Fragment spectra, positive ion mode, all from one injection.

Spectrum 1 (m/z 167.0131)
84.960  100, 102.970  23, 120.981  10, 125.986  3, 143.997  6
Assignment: Reads as inorganic or metal-containing ion. It comes off at 2.9 min.

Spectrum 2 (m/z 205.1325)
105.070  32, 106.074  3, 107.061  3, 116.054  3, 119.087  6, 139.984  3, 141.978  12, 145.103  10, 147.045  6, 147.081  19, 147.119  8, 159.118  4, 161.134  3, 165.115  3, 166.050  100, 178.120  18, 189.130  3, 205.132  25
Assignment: Best ion formula, uncertain: C10H18N2NaO+. This scan alone may not settle the call. Much of the strong signal is not assigned to this ion. It comes off at 3.0 min.

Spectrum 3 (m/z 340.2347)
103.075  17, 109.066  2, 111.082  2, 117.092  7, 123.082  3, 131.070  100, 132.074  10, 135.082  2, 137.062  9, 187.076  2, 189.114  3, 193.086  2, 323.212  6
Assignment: Likely formula C15H30O7 ([M+NH4]+, ion C15H34NO7+). This ion alone may not settle the call. It comes off at 2.9 min.
Peak assignments: 131.070: C6H11O3+; 103.075: C5H11O2+

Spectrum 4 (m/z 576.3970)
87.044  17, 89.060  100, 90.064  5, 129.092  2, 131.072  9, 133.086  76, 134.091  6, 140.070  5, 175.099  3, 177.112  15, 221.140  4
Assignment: Best ion formula, uncertain: C26H58NO12+. It comes off at 3.1 min.
Peak assignments: 177.112: C8H17O4+; 133.086: C6H13O3+; 89.060: C4H9O2+; 87.044: C4H7O2+

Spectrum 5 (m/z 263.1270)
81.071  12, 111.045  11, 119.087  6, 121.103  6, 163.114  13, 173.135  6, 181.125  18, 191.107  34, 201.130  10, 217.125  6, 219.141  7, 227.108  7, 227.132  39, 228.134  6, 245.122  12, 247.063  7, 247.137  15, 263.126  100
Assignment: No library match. Formula: undetermined. By mass alone: 81.071 C6H9+. It comes off at 3.0 min.

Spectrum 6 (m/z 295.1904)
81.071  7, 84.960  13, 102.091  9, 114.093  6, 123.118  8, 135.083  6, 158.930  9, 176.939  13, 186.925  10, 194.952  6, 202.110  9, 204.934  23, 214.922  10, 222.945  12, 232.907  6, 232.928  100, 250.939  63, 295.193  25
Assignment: Best ion formula, uncertain: C17H27O4+. The call may need more than this one scan. Much of the strong signal is not assigned to this ion. It comes off at 2.9 min.

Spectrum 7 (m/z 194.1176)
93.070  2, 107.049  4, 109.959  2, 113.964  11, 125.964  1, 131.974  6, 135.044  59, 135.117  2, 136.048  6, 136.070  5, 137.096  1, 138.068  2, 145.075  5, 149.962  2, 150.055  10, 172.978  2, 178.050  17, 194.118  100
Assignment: Likely formula C11H15NO2 ([M+H]+, ion C11H16NO2+). It comes off at 2.9 min.
Peak assignments: 194.118: C11H16NO2+ precursor; 150.055: C8H8NO2+ (loss of C3H8); 135.044: C8H7O2+ (loss of C3H9N); 107.049: C7H7O+ (loss of C4H9NO)

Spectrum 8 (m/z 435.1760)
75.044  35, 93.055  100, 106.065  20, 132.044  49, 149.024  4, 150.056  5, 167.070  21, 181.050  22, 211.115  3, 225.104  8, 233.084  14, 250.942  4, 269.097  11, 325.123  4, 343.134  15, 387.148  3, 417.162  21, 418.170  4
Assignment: Likely formula C21H26N2O8 ([M+H]+, ion C21H27N2O8+). It comes off at 2.9 min.
Peak assignments: 233.084: C16H11NO+•; 181.050: C9H9O4+; 167.070: C9H11O3+; 149.024: C8H5O3+; 132.044: C8H6NO+; 106.065: C7H8N+; 93.055: C3H9O3+; 75.044: C3H7O2+
Structure candidates for C21H26N2O8 [M+H]+, most likely first: 20% O=C(Nc1ccc(Cc2ccc(NC(=O)OCC(O)CO)cc2)cc1)OCC(O)CO (in silico); 3% O=C(Nc1ccc(Cc2ccc(NC(=O)OC(CO)CO)cc2)cc1)OC(CO)CO; 77% other

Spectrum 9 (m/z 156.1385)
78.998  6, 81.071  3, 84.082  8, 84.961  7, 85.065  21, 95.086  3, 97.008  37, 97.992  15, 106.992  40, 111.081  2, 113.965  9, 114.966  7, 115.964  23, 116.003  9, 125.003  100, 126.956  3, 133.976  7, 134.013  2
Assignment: The ion is C9H18NO+. Possibly formed in the source. Much of the strong signal is not assigned to this ion. It comes off at 2.9 min.

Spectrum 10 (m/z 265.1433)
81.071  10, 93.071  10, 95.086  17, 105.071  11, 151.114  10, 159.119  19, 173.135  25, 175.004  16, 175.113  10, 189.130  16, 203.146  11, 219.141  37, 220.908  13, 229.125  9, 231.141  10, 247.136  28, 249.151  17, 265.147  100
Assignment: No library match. Formula: undetermined. By mass alone: 95.086 C7H11+, 93.071 C7H9+, 81.071 C6H9+. It comes off at 3.0 min.

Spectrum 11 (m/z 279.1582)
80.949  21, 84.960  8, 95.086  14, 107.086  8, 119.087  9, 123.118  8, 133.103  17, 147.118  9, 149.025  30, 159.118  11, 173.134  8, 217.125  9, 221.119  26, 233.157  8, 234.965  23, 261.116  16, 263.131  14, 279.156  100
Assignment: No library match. Formula: undetermined. By mass alone: 107.086 C8H11+, 95.086 C7H11+. It comes off at 3.0 min.

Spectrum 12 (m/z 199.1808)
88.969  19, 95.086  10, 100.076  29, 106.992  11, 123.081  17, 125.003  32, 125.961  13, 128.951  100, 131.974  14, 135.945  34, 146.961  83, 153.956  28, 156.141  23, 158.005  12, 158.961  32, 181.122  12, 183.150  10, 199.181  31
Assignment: Best ion formula, uncertain: C11H23N2O+. The call may need more than this one scan. Much of the strong signal is not assigned to this ion. It comes off at 2.9 min.

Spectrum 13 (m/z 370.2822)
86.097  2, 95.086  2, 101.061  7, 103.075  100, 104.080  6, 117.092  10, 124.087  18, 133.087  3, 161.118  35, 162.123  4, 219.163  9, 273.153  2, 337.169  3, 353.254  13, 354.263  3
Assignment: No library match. Formula candidates: C18H36N5O3+ (61% of fragment height). Top candidate: [M+H]+ of C18H35N5O3. Assuming C18H36N5O3+: fragment formulas: 353.254 C18H33N4O3+, 161.118 C8H17O3+, 124.087 C6H10N3+, 103.075 C5H11O2+. Precursor loses NH3 to 353.254. It comes off at 2.9 min.

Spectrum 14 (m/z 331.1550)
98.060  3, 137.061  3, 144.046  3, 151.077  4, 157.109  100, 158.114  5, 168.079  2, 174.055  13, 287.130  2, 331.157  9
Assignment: Best ion formula, uncertain: C19H23O5+. This scan alone may not settle the call. Much of the strong signal is not assigned to this ion. It comes off at 3.0 min.

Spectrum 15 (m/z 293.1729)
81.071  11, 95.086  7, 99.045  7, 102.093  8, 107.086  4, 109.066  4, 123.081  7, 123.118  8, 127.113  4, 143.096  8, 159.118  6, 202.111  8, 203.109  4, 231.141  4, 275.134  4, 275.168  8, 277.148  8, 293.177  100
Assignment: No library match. Formula: undetermined. By mass alone: 123.081 C8H11O+, 107.086 C8H11+, 95.086 C7H11+. It comes off at 3.0 min.

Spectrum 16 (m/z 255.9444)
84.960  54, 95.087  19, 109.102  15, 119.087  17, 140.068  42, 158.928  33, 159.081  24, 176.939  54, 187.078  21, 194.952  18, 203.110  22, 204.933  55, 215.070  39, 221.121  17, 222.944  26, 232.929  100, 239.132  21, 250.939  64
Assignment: Reads as inorganic or metal-containing ion. It comes off at 2.9 min.

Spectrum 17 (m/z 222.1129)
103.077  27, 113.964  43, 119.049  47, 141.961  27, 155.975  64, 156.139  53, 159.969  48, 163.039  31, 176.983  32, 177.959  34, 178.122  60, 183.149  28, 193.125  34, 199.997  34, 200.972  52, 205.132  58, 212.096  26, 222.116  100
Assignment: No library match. Formula: undetermined. Precursor loses CO2 to 178.122, C3H9N to 163.039. By mass alone: 156.139 C9H18NO+. It comes off at 2.9 min.

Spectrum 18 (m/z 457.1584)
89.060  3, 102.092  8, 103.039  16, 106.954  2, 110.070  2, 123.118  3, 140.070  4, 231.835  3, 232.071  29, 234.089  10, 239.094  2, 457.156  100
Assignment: Likely formula C21H26N2O8 ([M+Na]+, ion C21H26N2NaO8+). Class: Benzene and substituted derivatives. This ion alone may not settle the call. It comes off at 3.0 min.
Peak assignments: 457.156: C21H26N2NaO8+ precursor; 234.089: C14H13NNaO+; 232.071: C11H13NaO4+•; 140.070: C7H10NO2+; 123.118: C9H15+; 103.039: C4H7O3+; 102.092: C5H12NO+; 89.060: C4H9O2+

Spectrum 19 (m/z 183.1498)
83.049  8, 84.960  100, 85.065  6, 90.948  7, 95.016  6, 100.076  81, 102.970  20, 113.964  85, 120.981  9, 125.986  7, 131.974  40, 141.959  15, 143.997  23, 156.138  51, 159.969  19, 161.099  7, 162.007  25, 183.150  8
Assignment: The ion is C10H19N2O+. This scan alone may not settle the call. Much of the strong signal is not assigned to this ion. It comes off at 3.0 min.

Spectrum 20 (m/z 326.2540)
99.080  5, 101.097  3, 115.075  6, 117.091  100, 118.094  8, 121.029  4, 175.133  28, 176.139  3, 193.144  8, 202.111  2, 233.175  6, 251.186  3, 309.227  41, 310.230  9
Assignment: Tentatively PPG (5), CC(O)COC(C)COC(C)COC(C)COC(C)CO or a related isomer (C15H32O6, [M+NH4]+). Class: Organooxygen compounds. It comes off at 2.8 min.
Peak assignments: 309.227: C15H33O6+ (loss of NH3); 233.175: C12H25O4+ (loss of C3H11NO2); 193.144: C9H21O4+; 175.133: C9H19O3+; 117.091: C6H13O2+; 115.075: C6H11O2+; 99.080: C6H11O+
Structure candidates for C15H32O6 [M+NH4]+, most likely first: 33% PPG (5), CC(O)COC(C)COC(C)COC(C)COC(C)CO; 22% OCCCOCCCOCCCOCCCOCCCO; 6% CC(O)COCC(C)OCC(C)OCC(C)OCC(C)O (in silico); 4% CC(O)COC(C)COCC(C)OCC(C)OCC(C)O; 3% CC(O)COCC(C)OC(C)COCC(C)OC(C)CO; 32% other

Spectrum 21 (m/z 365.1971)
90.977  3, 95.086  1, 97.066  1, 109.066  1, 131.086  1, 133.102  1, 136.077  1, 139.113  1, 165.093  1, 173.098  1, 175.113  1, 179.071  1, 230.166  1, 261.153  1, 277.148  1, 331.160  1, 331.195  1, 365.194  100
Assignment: Best ion formula, uncertain: C20H29O6+. This scan alone may not settle the call. It comes off at 3.0 min.

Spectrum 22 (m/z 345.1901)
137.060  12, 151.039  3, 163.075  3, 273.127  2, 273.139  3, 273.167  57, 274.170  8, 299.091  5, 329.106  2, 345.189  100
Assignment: Likely formula C15H30O7 ([M+Na]+, ion C15H30NaO7+). It comes off at 2.9 min.
Peak assignments: 345.189: C15H30NaO7+ precursor; 273.167: C12H26NaO5+ (loss of C3H4O2); 163.075: C10H11O2+; 151.039: C8H7O3+; 137.060: C8H9O2+
Structure candidates for C15H30O7 [M+Na]+, most likely first: 48% CCCCOCCOCCOCCOCCOCCC(=O)O; 8% CC(O)COC(C)COC(C)COC(C)COCCC(=O)O; 44% other

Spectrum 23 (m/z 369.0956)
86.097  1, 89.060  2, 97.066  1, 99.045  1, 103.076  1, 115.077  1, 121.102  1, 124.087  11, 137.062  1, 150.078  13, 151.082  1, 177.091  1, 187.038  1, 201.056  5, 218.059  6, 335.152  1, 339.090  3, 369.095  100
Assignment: The ion is C18H18NaO7+. This ion alone may not settle the call. It comes off at 3.0 min.

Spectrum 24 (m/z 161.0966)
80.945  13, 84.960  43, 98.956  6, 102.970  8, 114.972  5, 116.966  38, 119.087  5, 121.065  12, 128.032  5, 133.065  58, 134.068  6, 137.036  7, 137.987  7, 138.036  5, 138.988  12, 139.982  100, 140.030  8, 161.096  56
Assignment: Best ion formula, uncertain: C11H13O+. This ion alone may not settle the call. Much of the strong signal is not assigned to this ion. It comes off at 2.9 min.

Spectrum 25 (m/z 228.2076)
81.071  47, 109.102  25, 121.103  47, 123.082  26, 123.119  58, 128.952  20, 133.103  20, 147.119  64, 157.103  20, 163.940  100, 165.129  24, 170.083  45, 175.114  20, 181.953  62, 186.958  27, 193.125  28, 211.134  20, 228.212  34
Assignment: Best ion formula, uncertain: C12H26N3O+. This scan alone may not settle the call. It comes off at 3.1 min.

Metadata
Species: Zea mays with Bacillus subtilis
MS platform: Q-Exactive
Preparation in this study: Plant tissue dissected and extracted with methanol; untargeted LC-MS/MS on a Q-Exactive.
Extract: methanol
Material: corn plant tissue
Treatment: Bacillus subtilis inoculation
Study: Corn-Bacillus Interaction V
Repository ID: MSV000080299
